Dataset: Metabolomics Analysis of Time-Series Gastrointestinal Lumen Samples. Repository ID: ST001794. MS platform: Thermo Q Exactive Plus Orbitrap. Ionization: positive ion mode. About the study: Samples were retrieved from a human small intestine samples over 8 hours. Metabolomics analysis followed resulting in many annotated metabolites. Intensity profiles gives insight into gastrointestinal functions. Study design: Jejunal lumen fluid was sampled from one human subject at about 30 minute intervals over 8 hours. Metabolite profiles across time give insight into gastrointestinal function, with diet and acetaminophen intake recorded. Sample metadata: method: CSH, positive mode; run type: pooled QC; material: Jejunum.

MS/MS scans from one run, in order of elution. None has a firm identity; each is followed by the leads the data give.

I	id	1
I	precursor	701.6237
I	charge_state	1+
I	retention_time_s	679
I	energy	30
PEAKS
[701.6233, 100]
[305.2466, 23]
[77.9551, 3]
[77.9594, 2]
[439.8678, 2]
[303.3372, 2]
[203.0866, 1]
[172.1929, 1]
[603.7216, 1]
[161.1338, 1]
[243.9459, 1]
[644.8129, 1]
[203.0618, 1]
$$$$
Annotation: Likely SE 29:1/18:1, CCCCCCCCC=CCCCCCCCC(=O)OC1CCC2(C)C(=CCC3C2CCC2(C)C(C(C)CCC(CC)C(C)C)CCC32)C1 or a close isomer (C47H82O2, [M+Na]+). Class: Steroids and steroid derivatives. This ion alone may not settle the call.

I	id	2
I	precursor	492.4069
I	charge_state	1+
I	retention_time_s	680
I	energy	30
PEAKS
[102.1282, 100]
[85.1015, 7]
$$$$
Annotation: Ion formula probably C30H54NO4+.

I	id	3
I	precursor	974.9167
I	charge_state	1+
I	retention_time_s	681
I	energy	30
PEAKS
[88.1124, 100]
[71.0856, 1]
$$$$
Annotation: Ion formula probably C62H120NO6+.

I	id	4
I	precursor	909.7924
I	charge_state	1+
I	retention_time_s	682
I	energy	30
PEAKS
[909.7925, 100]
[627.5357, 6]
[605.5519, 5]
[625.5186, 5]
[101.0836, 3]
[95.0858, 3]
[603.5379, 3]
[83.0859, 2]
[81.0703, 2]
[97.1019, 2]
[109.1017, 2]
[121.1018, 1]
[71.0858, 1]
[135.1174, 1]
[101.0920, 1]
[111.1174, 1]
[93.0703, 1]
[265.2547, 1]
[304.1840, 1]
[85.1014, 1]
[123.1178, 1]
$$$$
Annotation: Ion C57H106NaO6+, likely [M+Na]+ of C57H106O6; structure open. Class: Glycerolipids.

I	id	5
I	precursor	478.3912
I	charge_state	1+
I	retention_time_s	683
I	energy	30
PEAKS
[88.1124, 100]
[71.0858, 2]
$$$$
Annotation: Ion formula probably C29H52NO4+.

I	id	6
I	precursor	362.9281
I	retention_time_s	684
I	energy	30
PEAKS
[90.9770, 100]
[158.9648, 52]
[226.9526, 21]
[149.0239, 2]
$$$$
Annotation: Probably not a sample metabolite as such: salt cluster ion, C5H5O10Na6+.

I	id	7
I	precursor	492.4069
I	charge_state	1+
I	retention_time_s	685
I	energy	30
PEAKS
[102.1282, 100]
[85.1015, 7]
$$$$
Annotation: Ion formula probably C30H54NO4+.

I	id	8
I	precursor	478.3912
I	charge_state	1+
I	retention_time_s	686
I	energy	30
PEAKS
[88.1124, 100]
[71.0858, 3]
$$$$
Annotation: Ion formula probably C29H52NO4+.

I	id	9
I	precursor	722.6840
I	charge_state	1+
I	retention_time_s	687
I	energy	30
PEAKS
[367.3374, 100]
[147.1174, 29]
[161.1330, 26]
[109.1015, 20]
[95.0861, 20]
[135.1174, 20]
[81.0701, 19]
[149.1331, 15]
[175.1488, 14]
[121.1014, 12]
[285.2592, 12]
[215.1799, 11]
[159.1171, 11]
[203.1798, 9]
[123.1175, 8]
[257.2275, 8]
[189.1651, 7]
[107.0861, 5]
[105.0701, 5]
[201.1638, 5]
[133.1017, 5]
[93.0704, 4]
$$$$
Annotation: A weak lead: CE 22:2, C49H84O2, [M+NH4]+.

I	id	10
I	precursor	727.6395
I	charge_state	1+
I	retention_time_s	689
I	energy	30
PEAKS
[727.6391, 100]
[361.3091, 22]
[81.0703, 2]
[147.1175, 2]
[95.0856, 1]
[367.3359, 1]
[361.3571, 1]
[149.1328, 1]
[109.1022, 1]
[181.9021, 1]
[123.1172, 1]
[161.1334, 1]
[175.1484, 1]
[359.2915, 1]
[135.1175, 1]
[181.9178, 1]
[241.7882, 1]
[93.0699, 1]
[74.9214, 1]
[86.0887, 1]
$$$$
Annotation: Likely SE 27:2/22:1, CCCCCCCCC=CCCCCCCCCCCCC(=O)OC1CCC2(C)C(=CCC3C2CCC2(C)C(C(C)CCC=C(C)C)CCC32)C1 or a close isomer (C49H84O2, [M+Na]+).
Candidates for C49H84O2 [M+Na]+, with the chance of each: 77% SE 27:2/22:1, CCCCCCCCC=CCCCCCCCCCCCC(=O)OC1CCC2(C)C(=CCC3C2CCC2(C)C(C(C)CCC=C(C)C)CCC32)C1; 23% other

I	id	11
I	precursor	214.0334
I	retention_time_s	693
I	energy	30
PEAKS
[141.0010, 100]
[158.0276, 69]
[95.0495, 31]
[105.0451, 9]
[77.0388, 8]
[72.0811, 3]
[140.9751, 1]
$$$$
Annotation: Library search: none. No confident formula. The spectrum may be mixed.

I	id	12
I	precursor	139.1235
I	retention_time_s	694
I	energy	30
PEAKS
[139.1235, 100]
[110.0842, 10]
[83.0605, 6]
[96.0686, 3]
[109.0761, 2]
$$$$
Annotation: The ion is C8H15N2+.
Candidates, with the chance of each: 20% C4mim, CCCCn1cc[n+](C)c1 as [M]+; 9% 5-butan-2-yl-2-methyl-1H-imidazole, CCC(C)c1cnc(C)[nH]1 as [M+H]+; 5% 5-butan-2-yl-1-methylimidazole, CCC(C)c1cncn1C as [M+H]+; 66% other

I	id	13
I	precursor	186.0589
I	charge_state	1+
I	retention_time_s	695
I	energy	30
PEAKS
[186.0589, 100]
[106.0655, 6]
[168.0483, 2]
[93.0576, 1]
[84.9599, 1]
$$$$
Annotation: Ion formula probably C8H12NO2S+. The call may need more than this one scan.

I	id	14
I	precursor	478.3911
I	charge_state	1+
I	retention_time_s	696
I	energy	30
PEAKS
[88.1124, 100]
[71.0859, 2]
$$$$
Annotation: Ion formula probably C29H52NO4+.

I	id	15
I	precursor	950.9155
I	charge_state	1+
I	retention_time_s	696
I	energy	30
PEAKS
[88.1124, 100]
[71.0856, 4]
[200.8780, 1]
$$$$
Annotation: Ion formula probably C60H120NO6+. Class: Glycerolipids.
